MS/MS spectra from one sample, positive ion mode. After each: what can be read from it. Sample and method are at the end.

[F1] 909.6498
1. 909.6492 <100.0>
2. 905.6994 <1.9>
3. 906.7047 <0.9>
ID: Best ion formula, uncertain: C46H94NaO15+. This ion alone may not settle the call. RT 487 s.

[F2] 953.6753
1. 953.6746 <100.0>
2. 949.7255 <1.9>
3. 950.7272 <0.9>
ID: Best ion formula, uncertain: C48H98NaO16+. This ion alone may not settle the call. RT 487 s.

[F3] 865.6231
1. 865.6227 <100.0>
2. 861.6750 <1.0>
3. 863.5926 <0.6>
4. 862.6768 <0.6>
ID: Best ion formula, uncertain: C44H90NaO14+. This ion alone may not settle the call. RT 487 s.

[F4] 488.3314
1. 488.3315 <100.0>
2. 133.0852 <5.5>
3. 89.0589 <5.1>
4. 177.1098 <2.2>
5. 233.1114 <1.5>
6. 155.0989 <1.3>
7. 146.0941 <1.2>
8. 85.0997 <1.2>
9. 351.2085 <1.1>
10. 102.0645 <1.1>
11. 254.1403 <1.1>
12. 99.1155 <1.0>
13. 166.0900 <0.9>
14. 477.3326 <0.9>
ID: Small ions: 133.0852 C6H13O3+, 89.0589 C4H9O2+. Commonly read as 133.0852 (polyethylene glycol unit), 89.0589 (polyethylene glycol unit), though other structures fit. RT 488 s.

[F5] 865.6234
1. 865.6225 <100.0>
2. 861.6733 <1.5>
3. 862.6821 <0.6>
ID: Best ion formula, uncertain: C44H90NaO14+. This ion alone may not settle the call. RT 489 s.

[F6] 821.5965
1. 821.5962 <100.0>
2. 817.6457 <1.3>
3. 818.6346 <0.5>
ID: Best ion formula, uncertain: C42H86NaO13+. This ion alone may not settle the call. RT 490 s.

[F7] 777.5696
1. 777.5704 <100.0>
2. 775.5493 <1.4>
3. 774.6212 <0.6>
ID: Best ion formula, uncertain: C40H82NaO12+. This ion alone may not settle the call. RT 490 s.

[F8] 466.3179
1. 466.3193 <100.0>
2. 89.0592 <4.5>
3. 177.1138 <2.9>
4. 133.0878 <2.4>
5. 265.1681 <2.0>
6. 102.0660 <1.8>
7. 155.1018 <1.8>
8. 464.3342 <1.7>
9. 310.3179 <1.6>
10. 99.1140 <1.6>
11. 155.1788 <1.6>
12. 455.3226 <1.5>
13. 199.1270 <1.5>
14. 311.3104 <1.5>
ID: Small ions: 155.1788 C11H23+, 89.0592 C4H9O2+. Commonly read as 89.0592 (polyethylene glycol unit), though other structures fit. RT 490 s.
